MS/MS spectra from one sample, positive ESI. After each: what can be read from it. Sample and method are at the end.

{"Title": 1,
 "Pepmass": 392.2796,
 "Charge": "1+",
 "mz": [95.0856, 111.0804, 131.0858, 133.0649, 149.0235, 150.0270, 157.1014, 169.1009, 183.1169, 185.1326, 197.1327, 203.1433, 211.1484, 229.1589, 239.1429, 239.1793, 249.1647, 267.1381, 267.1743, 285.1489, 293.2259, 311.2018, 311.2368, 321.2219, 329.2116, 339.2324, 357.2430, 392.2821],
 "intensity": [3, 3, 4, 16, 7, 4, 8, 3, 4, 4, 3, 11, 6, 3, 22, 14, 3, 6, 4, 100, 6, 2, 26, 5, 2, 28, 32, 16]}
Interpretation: Tentative composition C23H38NO4+. Some main peaks are unassigned, so the spectrum may be mixed. Retention time: 8.6 min.

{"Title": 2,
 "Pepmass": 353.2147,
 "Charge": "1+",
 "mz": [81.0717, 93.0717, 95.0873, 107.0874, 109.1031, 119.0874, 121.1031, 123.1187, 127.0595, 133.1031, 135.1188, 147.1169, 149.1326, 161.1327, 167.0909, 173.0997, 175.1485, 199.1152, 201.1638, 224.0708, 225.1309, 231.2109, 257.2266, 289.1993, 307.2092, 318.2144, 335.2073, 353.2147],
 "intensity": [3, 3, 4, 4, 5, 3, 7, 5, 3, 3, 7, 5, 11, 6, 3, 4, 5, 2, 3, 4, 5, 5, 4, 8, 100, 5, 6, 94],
 "label": ["", "", "", "", "", "", "", "", "", "", "", "C11H15+", "C11H17+", "C12H17+ loss of C8H16O3S", "", "C9H17OS+ loss of C11H16O2", "C13H19+ loss of C7H14O3S", "", "", "", "C13H21OS+ loss of C7H12O2", "C17H27+ loss of C3H6O3S", "C19H29+ loss of CH4O3S", "C19H29S+ loss of CH2O2 + H2O", "C19H31OS+ loss of CH2O2", "", "", "C20H33O3S+ (precursor)"]}
Interpretation: Likely formula C20H32O3S ([M+H]+, ion C20H33O3S+). Retention time: 8.8 min.

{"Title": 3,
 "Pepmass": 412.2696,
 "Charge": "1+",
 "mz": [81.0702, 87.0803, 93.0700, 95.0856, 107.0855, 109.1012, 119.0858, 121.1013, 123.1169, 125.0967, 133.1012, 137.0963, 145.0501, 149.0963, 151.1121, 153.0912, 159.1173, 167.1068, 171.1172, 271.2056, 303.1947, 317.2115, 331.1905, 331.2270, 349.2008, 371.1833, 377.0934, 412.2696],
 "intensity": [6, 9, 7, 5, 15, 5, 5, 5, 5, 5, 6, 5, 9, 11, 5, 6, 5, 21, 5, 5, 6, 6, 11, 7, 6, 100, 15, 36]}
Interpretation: Tentative composition C22H38NO6+. Some main peaks are unassigned, so the spectrum may be mixed. Retention time: 8.8 min.

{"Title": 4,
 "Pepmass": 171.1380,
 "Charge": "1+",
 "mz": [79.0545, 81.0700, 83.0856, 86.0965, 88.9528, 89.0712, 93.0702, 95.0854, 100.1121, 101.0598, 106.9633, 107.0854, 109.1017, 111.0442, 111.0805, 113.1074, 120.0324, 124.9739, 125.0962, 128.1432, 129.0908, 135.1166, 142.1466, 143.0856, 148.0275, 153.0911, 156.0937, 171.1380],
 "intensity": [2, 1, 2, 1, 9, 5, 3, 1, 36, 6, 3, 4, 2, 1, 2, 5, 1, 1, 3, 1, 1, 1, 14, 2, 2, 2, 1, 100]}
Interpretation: Likely formula C10H18O2 ([M+H]+, ion C10H19O2+). Retention time: 8.8 min.

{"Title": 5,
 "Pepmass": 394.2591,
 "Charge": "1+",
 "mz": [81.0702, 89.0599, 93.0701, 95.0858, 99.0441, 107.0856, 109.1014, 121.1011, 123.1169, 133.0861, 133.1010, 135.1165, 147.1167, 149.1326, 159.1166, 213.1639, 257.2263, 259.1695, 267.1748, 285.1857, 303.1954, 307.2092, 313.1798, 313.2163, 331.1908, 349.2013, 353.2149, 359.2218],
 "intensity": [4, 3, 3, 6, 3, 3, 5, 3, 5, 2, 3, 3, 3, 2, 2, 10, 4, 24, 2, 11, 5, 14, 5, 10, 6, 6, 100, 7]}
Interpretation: Tentative composition C22H36NO5+. Some main peaks are unassigned, so the spectrum may be mixed. Retention time: 8.9 min.

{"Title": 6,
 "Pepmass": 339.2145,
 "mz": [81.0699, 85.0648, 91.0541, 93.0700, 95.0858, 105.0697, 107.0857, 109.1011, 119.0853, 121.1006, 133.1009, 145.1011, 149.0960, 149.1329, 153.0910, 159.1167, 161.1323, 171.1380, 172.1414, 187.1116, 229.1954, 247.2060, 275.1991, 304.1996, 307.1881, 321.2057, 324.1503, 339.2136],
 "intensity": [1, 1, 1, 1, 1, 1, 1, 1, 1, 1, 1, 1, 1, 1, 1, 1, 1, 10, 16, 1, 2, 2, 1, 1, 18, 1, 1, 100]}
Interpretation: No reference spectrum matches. Formula: undetermined. Precursor loses CH4O to 307.1881. Fragments with one fitting formula: 171.1380 C10H19O2+, 161.1323 C12H17+, 149.1329 C11H17+, 145.1011 C11H13+, 107.0857 C8H11+. Retention time: 8.9 min.

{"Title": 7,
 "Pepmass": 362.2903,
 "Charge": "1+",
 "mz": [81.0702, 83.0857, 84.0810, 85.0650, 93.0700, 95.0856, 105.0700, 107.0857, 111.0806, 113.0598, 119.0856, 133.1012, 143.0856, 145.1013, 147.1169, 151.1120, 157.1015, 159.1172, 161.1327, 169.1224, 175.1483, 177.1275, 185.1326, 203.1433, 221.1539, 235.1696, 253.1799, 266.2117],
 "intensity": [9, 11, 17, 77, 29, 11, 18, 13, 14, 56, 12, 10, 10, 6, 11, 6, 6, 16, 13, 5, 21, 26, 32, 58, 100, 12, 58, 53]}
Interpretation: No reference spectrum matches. Ranked ion formulas (unconfirmed): C19H40NO5+ 0.27. Fragments with one fitting formula: 161.1327 C12H17+, 159.1172 C12H15+, 157.1015 C12H13+, 151.1120 C10H15O+, 147.1169 C11H15+, 145.1013 C11H13+, 143.0856 C11H11+, 119.0856 C9H11+, 113.0598 C6H9O2+, 111.0806 C7H11O+, 107.0857 C8H11+, 105.0700 C8H9+, 95.0856 C7H11+, 93.0700 C7H9+, 85.0650 C5H9O+, 84.0810 C5H10N+, 83.0857 C6H11+, 81.0702 C6H9+. Retention time: 8.9 min.

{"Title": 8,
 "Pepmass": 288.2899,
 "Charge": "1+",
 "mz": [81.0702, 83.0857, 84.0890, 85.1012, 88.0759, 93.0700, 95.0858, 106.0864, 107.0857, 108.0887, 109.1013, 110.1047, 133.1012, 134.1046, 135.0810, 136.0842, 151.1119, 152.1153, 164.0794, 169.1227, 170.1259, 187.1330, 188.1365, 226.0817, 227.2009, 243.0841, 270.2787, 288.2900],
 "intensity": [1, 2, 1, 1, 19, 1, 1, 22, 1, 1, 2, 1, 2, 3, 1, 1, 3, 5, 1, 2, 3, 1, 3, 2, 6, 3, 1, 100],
 "label": ["", "C6H11+", "", "C6H13+", "C4H10NO+", "", "", "C4H12NO2+ loss of C13H26", "C8H11+ loss of C9H27NO2", "", "C8H13+ loss of C9H25NO2", "", "", "", "", "", "", "", "", "", "", "", "", "", "", "", "C17H36NO+ loss of H2O", "C17H38NO2+ (precursor)"]}
Interpretation: Ion formula C17H38NO2+; adduct and structure open. Retention time: 9.0 min.
Chance of each structure for C17H34O2 [M+NH4]+: Methyl hexadecanoate, CCCCCCCCCCCCCCCC(=O)OC 24% | FA 17:0, CCCCCCCCCCCCCCCCC(=O)O 19% | none of these 57%

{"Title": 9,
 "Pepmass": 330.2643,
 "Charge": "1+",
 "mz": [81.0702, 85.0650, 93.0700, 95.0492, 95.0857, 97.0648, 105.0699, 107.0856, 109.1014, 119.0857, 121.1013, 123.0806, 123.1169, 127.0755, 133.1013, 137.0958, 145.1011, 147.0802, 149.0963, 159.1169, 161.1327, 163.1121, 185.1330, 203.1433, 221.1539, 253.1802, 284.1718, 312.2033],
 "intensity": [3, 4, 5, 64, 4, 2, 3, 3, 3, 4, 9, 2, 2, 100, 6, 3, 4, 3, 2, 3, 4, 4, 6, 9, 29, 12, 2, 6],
 "label": ["", "", "C7H9+", "C6H7O+", "C7H11+", "", "", "", "", "C9H11+", "C9H13+", "", "", "C7H11O2+", "", "", "C11H13+ loss of C7H23NO4", "", "", "", "C12H17+ loss of C6H19NO4", "", "", "", "", "C15H25O3+ loss of C3H11NO", "", ""]}
Interpretation: Likely formula C18H32O4 ([M+NH4]+, ion C18H36NO4+). Retention time: 9.0 min.

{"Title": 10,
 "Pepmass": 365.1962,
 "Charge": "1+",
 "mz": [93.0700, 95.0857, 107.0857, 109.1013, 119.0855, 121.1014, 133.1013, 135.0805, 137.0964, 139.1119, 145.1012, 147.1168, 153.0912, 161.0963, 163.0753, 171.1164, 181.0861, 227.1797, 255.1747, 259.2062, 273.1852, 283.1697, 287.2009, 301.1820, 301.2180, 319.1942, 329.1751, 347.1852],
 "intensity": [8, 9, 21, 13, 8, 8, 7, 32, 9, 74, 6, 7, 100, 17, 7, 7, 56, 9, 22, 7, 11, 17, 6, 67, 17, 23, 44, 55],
 "label": ["C7H9+", "C7H11+", "C8H11+", "C8H13+", "C9H11+", "C9H13+", "", "C9H11O+", "C9H13O+", "C9H15O+", "C11H13+", "C11H15+", "C9H13O2+", "C11H13O+", "C10H11O2+", "C13H15+ loss of C7H14O6", "C10H13O3+ loss of C10H16O3", "C17H23+ loss of C3H6O6", "C18H23O+ loss of C2H6O5", "C18H27O+ loss of C2H2O5", "C18H25O2+ loss of C2H4O4", "C19H23O2+ loss of CH6O4", "C19H27O2+ loss of CH2O4", "", "", "", "C20H25O4+ loss of 2 H2O", "C20H27O5+ loss of H2O"]}
Interpretation: Likely formula C20H28O6 ([M+H]+, ion C20H29O6+). Retention time: 9.1 min.

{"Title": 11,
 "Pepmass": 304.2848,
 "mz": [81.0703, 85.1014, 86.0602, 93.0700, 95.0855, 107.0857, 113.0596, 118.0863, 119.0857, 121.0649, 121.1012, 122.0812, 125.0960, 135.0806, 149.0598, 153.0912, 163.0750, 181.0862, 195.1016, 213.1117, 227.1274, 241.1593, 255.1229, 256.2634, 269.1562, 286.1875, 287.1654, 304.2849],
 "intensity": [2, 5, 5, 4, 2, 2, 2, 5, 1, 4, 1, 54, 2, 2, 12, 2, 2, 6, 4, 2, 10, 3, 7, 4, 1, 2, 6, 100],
 "label": ["", "C6H13+", "C4H8NO+", "C7H9+", "", "C8H11+ loss of C9H27NO3", "C6H9O2+ loss of C11H29NO", "C5H12NO2+ loss of C12H26O", "", "", "", "C4H12NO3+ loss of C13H26", "", "", "", "", "", "", "", "", "", "", "", "C16H34NO+ loss of CH4O2", "", "", "", "C17H38NO3+ (precursor)"]}
Interpretation: Likely formula C17H37NO3 ([M+H]+, ion C17H38NO3+). Retention time: 9.1 min.
Chance of each structure for C17H37NO3 [M+H]+: N,N-bis(2-hydroxyethyl)tridecan-1-amine oxide, CCCCCCCCCCCCC[N+]([O-])(CCO)CCO 46% | none of these 54%

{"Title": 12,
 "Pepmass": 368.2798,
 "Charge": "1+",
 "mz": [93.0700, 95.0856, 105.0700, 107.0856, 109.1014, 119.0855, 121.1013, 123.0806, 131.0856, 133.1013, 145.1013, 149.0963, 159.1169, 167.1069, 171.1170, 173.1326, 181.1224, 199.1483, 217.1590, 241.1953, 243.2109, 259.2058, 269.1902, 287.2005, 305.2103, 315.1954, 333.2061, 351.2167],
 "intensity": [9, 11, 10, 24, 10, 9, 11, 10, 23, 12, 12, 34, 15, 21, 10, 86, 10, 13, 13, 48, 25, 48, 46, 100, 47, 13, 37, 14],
 "label": ["C7H9+", "C7H11+", "C8H9+", "C8H11+", "C8H13+", "C9H11+", "C9H13+", "C8H11O+", "C10H11+", "", "C11H13+", "C10H13O+", "C12H15+", "C10H15O2+", "C13H15+ loss of C8H23NO4", "C13H17+ loss of C8H21NO4", "C11H17O2+ loss of C10H21NO2", "C15H19+ loss of C6H19NO4", "", "C18H25+ loss of C3H13NO4", "C18H27+ loss of C3H11NO4", "C18H27O+ loss of C3H11NO3", "C19H25O+ loss of C2H13NO3", "C19H27O2+ loss of C2H11NO2", "C19H29O3+ loss of C2H9NO", "", "", ""]}
Interpretation: Likely formula C21H34O4 ([M+NH4]+, ion C21H38NO4+). Retention time: 9.1 min.
Chance of each structure for C21H34O4 [M+NH4]+: Tetrahydrocorticosterone, CC12CC(O)C3C(CCC4CC(O)CCC43C)C1CCC2C(=O)CO 16% | none of these 84%

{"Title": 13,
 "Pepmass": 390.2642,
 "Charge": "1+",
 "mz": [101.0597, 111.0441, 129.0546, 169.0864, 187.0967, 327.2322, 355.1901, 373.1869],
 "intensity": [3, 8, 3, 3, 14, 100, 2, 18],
 "label": ["", "C6H7O2+", "", "", "C9H15O4+", "C22H31O2+ loss of CH5NO2", "", ""]}
Interpretation: Likely formula C23H32O4 ([M+NH4]+, ion C23H36NO4+). Retention time: 9.2 min.

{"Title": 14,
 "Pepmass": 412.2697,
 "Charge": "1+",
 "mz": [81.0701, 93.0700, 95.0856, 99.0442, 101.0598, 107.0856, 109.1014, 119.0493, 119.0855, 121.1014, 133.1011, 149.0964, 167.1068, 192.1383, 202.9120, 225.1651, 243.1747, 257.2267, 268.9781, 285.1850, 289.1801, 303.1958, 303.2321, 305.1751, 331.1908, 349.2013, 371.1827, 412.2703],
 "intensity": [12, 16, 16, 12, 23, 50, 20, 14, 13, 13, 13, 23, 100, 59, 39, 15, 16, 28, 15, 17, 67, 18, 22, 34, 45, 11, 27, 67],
 "label": ["C6H9+", "C7H9+", "C7H11+", "C5H7O2+", "C5H9O2+", "C8H11+", "C8H13+", "C8H7O+", "C9H11+", "C9H13+", "", "C10H13O+", "C10H15O2+", "C12H18NO+", "", "", "", "C19H29+ loss of C3H9NO6", "", "C19H25O2+ loss of C3H13NO4", "", "C19H27O3+ loss of C3H11NO3", "C20H31O2+ loss of C2H7NO4", "", "C20H27O4+ loss of C2H11NO2", "C20H29O5+ loss of C2H9NO", "", "C22H38NO6+ (precursor)"]}
Interpretation: Tentative composition C22H38NO6+. Retention time: 9.2 min.

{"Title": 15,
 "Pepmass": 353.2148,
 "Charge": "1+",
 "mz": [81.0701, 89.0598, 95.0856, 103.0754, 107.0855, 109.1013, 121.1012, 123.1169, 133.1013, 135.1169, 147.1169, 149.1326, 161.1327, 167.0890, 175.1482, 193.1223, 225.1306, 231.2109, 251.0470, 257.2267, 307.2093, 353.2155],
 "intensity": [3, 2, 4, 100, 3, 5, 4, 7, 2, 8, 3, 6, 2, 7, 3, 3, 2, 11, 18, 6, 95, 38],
 "label": ["", "", "", "C5H11O2+", "", "C8H13+", "C9H13+", "C9H15+", "", "C10H15+", "", "C11H17+", "", "C10H15S+ loss of C10H18O3", "", "", "", "C17H27+ loss of C3H6O3S", "", "C19H29+ loss of CH4O3S", "C19H31OS+ loss of CH2O2", "C20H33O3S+ (precursor)"]}
Interpretation: Likely formula C20H32O3S ([M+H]+, ion C20H33O3S+). Retention time: 9.3 min.

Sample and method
Source given for the study: environmental samples
Acquired on: Q Exactive
Study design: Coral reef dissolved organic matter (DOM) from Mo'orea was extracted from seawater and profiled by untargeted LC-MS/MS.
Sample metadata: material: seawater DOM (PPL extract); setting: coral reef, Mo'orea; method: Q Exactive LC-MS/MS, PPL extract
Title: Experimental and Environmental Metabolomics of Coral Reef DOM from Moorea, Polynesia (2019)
